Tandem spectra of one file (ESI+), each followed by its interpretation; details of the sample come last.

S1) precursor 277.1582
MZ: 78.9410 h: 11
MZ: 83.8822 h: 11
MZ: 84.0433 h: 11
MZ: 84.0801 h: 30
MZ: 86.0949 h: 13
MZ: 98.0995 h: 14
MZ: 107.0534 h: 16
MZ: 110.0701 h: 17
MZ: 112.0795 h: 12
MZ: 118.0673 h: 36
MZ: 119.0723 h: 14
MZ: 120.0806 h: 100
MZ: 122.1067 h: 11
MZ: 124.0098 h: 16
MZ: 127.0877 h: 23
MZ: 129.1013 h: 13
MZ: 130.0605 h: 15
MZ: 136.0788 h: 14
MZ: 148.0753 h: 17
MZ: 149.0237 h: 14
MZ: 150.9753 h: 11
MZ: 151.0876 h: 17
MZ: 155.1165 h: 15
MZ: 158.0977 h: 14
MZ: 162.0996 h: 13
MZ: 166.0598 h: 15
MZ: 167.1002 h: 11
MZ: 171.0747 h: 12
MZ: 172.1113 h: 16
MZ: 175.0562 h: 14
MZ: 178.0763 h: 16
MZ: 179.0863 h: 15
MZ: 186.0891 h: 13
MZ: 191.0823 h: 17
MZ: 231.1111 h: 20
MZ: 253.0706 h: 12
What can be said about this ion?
By mass alone: 84.0801 C5H10N+. Commonly read as 84.0801 (lysine or pipecolate immonium), though other structures fit. Tentative formulas, best first: C12H25N2O3S+, score 0.09. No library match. tR 2.2 min.

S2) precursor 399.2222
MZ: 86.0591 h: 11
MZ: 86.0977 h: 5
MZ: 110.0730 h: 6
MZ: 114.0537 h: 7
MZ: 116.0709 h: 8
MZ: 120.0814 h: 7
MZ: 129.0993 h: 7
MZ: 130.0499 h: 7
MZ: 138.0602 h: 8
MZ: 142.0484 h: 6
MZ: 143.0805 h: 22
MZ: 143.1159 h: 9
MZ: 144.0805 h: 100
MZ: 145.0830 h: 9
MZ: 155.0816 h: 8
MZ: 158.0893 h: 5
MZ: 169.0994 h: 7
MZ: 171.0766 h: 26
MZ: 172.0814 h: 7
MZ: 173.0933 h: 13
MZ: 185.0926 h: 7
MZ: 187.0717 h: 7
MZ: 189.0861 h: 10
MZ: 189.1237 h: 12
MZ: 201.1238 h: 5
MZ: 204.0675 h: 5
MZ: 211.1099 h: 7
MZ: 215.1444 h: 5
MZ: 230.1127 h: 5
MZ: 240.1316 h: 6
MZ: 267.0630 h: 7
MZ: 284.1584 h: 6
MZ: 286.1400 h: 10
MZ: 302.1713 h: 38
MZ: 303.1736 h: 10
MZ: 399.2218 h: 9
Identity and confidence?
By mass alone: 144.0805 C10H10N+, 143.0805 C6H11N2O2+, 130.0499 C5H8NO3+, 120.0814 C8H10N+, 116.0709 C5H10NO2+, 86.0591 C4H8NO+. No confident formula. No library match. tR 1.2 min.

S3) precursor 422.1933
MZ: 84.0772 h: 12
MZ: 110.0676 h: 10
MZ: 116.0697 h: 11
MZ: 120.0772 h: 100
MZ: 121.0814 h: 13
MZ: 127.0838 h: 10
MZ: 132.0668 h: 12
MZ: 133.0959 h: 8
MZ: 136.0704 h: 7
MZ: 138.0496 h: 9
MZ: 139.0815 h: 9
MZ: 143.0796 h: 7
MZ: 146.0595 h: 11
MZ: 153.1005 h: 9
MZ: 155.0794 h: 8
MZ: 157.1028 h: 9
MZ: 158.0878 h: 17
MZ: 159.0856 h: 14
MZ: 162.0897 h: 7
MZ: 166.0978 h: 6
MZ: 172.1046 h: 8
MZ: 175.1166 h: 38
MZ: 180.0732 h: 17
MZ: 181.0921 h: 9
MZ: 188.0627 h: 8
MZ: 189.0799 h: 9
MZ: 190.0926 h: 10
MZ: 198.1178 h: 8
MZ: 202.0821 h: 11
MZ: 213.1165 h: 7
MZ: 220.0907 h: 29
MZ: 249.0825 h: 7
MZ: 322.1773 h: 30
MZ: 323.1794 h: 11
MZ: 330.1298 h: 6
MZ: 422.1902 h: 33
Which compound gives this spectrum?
By mass alone: 133.0959 C5H13N2O2+, 116.0697 C5H10NO2+. No confident formula. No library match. tR 2.3 min.

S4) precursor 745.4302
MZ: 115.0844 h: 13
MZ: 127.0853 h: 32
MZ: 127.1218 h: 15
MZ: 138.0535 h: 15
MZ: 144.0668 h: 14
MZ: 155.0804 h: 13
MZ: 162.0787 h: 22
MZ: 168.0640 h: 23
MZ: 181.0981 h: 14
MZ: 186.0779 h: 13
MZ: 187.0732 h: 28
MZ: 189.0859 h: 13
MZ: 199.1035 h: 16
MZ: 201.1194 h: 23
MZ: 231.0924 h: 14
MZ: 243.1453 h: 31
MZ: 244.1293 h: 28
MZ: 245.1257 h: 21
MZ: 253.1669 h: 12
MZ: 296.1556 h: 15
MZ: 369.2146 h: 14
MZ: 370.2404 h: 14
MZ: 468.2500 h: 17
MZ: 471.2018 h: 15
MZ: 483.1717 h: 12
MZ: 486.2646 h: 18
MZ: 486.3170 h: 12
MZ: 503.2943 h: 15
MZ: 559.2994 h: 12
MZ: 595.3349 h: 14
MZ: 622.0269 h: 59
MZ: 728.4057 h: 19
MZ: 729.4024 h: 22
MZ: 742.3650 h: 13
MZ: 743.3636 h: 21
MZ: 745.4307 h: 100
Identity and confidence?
By mass alone: 127.1218 C7H15N2+. No confident formula. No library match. tR 1.9 min.

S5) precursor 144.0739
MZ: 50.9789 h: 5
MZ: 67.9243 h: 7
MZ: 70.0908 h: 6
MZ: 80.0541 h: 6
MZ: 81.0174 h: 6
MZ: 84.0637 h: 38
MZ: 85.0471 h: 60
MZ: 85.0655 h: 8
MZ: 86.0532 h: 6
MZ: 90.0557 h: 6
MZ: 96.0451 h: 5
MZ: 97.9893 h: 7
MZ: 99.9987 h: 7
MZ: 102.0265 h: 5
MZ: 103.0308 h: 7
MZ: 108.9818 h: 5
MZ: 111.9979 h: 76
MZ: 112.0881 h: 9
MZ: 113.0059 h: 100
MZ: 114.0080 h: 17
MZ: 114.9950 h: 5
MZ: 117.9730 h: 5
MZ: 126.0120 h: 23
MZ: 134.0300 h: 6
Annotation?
By mass alone: 90.0557 C3H8NO2+. No confident formula. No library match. tR 0.5 min.

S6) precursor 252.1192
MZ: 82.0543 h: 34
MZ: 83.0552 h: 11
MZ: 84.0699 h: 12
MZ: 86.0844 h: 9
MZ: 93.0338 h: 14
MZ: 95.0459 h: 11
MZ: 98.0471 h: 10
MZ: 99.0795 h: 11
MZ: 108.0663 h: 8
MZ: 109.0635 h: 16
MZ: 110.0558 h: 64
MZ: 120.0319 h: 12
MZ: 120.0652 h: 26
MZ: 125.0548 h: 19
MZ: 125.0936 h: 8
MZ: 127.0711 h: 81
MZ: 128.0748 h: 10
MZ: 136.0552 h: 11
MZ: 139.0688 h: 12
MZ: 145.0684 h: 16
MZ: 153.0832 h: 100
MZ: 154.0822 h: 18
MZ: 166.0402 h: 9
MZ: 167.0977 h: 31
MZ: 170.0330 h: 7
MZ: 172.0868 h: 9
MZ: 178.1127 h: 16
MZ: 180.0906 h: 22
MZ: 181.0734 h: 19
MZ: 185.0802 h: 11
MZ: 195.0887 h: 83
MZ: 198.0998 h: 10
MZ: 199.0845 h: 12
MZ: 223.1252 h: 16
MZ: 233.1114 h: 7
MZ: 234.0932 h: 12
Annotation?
By mass alone: 120.0652 C4H10NO3+. No confident formula. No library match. tR 0.6 min.

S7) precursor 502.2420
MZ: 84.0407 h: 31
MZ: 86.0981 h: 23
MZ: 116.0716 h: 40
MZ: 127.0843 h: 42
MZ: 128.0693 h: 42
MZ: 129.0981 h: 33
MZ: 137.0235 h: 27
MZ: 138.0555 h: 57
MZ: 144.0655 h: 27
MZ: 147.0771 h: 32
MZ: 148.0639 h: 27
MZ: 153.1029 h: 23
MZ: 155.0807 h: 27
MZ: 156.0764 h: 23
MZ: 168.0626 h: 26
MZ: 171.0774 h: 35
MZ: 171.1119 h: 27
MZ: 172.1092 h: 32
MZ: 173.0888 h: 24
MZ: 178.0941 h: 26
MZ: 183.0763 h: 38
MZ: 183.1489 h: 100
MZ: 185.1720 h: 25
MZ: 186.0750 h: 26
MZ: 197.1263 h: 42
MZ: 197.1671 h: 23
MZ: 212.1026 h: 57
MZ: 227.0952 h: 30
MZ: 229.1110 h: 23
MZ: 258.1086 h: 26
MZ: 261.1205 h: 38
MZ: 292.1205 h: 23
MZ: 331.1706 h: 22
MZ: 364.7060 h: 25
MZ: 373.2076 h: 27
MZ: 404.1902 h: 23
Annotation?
By mass alone: 153.1029 C8H13N2O+, 144.0655 C6H10NO3+, 138.0555 C7H8NO2+. No confident formula. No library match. tR 1.9 min.

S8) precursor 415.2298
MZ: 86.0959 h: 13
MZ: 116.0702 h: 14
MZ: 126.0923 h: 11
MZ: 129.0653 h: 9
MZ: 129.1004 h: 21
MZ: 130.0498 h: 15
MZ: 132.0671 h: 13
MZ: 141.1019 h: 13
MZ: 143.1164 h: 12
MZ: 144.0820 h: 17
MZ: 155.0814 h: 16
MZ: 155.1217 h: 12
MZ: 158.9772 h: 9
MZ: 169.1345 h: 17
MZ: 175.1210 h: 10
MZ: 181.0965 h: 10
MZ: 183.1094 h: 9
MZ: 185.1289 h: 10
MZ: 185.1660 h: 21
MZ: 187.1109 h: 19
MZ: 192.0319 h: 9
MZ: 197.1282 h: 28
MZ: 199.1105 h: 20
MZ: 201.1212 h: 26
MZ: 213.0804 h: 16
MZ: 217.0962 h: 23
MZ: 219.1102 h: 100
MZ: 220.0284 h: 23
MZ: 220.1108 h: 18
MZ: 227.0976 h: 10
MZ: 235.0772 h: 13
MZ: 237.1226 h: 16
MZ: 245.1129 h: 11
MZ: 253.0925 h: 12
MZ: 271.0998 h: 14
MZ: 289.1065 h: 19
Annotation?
By mass alone: 130.0498 C5H8NO3+, 129.0653 C5H9N2O2+, 116.0702 C5H10NO2+, 86.0959 C5H12N+. No confident formula. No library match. tR 1.6 min.

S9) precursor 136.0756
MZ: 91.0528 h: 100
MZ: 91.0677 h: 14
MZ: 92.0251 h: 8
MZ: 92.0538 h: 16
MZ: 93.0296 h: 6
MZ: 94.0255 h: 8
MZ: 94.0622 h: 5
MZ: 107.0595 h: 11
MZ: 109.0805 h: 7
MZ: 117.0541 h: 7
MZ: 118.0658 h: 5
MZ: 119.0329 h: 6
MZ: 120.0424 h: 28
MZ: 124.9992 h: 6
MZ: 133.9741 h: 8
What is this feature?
Ion formula C8H10NO+; adduct and structure open. This scan alone may not settle the call. tR 1.7 min.

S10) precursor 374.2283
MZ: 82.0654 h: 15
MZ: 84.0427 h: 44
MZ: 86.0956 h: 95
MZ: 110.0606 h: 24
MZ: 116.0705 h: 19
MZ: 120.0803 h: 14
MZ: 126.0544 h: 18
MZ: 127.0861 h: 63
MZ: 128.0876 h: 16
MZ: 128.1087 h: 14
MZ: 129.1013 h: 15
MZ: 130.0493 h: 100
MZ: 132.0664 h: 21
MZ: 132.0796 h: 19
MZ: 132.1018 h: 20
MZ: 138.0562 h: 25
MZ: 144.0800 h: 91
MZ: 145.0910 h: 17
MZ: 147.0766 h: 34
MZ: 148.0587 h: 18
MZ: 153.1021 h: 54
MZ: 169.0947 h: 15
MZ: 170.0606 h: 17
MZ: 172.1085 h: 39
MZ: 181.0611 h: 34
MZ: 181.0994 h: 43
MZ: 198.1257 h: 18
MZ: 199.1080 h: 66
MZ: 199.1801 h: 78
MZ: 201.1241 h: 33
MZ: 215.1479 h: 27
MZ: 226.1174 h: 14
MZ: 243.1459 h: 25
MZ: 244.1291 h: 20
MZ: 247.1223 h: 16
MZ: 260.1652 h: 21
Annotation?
By mass alone: 153.1021 C8H13N2O+, 144.0800 C10H10N+, 132.1018 C6H14NO2+, 130.0493 C5H8NO3+, 120.0803 C8H10N+, 116.0705 C5H10NO2+, 110.0606 C6H8NO+, 86.0956 C5H12N+, 82.0654 C5H8N+. Commonly read as 86.0956 (leucine or isoleucine immonium), though other structures fit. No confident formula. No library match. tR 1.2 min.

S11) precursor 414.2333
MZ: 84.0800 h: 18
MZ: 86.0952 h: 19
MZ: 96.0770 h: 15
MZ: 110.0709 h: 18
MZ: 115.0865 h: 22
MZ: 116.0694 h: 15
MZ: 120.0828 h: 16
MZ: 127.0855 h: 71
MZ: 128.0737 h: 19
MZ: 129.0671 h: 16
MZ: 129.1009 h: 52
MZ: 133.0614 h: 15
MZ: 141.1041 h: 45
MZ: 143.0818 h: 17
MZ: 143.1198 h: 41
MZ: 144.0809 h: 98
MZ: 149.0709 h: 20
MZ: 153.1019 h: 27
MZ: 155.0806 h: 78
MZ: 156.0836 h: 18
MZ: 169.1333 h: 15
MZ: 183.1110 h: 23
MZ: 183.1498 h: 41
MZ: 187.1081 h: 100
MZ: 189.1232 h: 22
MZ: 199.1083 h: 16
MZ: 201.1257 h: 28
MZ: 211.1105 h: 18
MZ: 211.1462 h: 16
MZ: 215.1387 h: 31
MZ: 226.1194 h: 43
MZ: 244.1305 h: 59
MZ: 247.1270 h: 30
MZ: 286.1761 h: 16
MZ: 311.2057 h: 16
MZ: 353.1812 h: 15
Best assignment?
Ion formula probably C18H32N5O6+. This spectrum alone may not be enough to confirm it. tR 1.3 min.
Peak formulas, by exact mass: 84.0800 = C5H10N+ | 110.0709 = C5H8N3+ | 115.0865 = C5H11N2O+ | 127.0855 = C6H11N2O+ | 133.0614 = C4H9N2O3+ | 143.0818 = C6H11N2O2+ | 144.0809 = C10H10N+ | 149.0709 = C8H9N2O+ | 153.1019 = C8H13N2O+ | 155.0806 = C7H11N2O2+ | 169.1333 = C9H17N2O+ | 183.1110 = C7H13N5O+• | 183.1498 = C10H19N2O+ | 187.1081 = C8H15N2O3+ | 189.1232 = C8H17N2O3+ | 199.1083 = C9H15N2O3+ | 211.1105 = C15H15O+ | 215.1387 = C10H19N2O3+ | 286.1761 = C13H24N3O4+ | 311.2057 = C15H27N4O3+ | 353.1812 = C16H25N4O5+ (C2H7NO lost)

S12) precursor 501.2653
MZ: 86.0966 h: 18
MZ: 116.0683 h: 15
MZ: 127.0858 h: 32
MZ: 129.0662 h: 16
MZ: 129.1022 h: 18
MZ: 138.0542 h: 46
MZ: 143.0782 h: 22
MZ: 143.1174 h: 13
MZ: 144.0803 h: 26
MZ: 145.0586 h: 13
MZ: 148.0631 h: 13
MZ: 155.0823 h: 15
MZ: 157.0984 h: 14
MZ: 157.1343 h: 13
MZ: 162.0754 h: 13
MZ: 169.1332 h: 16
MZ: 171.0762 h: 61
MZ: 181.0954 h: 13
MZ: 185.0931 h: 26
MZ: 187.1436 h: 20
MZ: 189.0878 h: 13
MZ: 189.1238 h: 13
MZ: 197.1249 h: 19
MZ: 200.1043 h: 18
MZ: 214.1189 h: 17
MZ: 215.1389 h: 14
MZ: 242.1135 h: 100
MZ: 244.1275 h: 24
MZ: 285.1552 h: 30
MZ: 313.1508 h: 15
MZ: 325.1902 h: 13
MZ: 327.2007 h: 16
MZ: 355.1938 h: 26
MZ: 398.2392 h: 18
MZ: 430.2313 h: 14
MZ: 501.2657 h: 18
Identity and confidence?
By mass alone: 144.0803 C10H10N+, 129.1022 C6H13N2O+, 86.0966 C5H12N+. Commonly read as 86.0966 (leucine or isoleucine immonium), though other structures fit. No confident formula. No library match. tR 1.3 min.

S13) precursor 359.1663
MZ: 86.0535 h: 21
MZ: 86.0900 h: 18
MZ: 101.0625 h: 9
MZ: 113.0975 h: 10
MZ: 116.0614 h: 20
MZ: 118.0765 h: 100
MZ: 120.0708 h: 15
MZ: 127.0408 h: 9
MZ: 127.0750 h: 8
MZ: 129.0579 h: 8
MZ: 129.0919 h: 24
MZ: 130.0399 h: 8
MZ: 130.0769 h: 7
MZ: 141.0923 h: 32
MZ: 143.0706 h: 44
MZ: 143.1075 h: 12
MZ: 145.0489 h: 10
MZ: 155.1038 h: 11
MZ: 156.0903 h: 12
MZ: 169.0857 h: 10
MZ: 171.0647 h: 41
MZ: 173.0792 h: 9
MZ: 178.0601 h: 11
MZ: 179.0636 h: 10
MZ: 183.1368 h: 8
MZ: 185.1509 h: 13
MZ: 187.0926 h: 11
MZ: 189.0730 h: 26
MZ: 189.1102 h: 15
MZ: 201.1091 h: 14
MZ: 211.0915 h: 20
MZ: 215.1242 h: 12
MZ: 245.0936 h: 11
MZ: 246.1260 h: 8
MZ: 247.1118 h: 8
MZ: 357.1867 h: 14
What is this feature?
By mass alone: 143.0706 C7H11O3+. No confident formula. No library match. tR 0.6 min.

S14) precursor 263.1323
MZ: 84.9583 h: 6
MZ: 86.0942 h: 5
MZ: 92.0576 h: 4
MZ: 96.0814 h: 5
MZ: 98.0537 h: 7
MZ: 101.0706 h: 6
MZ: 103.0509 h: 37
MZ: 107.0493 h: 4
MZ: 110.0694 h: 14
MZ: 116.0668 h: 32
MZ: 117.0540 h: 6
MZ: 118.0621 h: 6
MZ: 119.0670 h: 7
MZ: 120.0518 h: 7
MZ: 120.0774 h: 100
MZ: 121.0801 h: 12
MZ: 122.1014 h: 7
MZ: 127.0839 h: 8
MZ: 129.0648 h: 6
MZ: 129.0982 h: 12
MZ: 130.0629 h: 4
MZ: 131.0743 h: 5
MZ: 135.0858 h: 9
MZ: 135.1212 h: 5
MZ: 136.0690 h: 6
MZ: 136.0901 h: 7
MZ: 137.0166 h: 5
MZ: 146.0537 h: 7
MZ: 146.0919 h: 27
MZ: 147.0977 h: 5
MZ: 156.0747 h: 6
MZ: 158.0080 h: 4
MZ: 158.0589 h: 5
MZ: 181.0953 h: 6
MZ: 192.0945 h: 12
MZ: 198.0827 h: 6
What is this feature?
By mass alone: 129.0648 C5H9N2O2+, 117.0540 C5H9O3+. No confident formula. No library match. tR 2.2 min.

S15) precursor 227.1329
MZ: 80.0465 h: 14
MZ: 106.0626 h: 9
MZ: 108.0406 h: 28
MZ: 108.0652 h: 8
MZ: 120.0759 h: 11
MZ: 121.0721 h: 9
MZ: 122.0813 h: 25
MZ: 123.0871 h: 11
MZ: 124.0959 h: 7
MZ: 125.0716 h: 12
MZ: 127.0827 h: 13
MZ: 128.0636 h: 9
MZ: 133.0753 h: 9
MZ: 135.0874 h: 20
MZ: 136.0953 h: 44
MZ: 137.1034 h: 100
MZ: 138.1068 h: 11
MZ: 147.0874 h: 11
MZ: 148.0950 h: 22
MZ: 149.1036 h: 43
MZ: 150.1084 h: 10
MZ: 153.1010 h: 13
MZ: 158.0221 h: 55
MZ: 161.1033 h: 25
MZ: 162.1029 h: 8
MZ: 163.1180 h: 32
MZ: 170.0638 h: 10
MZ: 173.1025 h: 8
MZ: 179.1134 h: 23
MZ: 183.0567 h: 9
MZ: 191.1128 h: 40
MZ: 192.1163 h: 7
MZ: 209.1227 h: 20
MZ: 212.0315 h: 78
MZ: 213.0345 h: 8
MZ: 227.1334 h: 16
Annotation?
Neutral losses: H2O to 209.1227. By mass alone: 108.0652 C3H10NO3+. No confident formula. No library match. tR 1.8 min.

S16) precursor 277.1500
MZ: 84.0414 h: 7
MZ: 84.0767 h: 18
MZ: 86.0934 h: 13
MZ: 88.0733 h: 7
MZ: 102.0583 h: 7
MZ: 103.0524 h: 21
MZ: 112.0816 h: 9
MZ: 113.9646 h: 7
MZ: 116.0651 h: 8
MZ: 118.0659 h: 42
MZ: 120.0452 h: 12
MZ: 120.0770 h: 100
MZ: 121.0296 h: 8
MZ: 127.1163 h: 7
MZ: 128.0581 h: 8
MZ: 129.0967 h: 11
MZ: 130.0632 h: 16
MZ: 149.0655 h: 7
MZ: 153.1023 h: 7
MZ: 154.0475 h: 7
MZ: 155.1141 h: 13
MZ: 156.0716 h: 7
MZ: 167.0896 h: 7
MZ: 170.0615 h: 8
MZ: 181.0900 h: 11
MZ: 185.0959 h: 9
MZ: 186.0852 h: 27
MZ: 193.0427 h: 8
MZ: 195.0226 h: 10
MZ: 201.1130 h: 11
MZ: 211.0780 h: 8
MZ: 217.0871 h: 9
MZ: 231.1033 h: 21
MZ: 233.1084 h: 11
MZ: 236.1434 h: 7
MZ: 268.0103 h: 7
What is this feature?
Neutral losses: C3H9NO2 to 186.0852. By mass alone: 118.0659 C8H8N+. No confident formula. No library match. tR 2.2 min.

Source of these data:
The study covers: Staphylococcus aureus, Staphylococcus haemolyticus, Acinetobacter pittii, Pantoea conspicua
Instrument: maXis
Preparation in this study: 50% MeOH extraction of bacterial isolates; C18 reversed-phase UHPLC, Bruker maXis Impact QTOF, positive mode LC-MS/MS, 5 uL injection.
Study design: Bacterial isolates from the International Space Station were extracted with 50% methanol and profiled by C18 LC-MS/MS in positive mode. The study pairs metabolomic data with metagenomes of each isolate. Runs include isolate samples, solvent and resuspension buffer blanks.
This injection: extract: 50% methanol; material: bacterial isolate extract; method: C18 reversed phase, positive mode, maXis Impact
Study: Metabolome vs Metagenome Project
Keywords: Bacteria, ISS
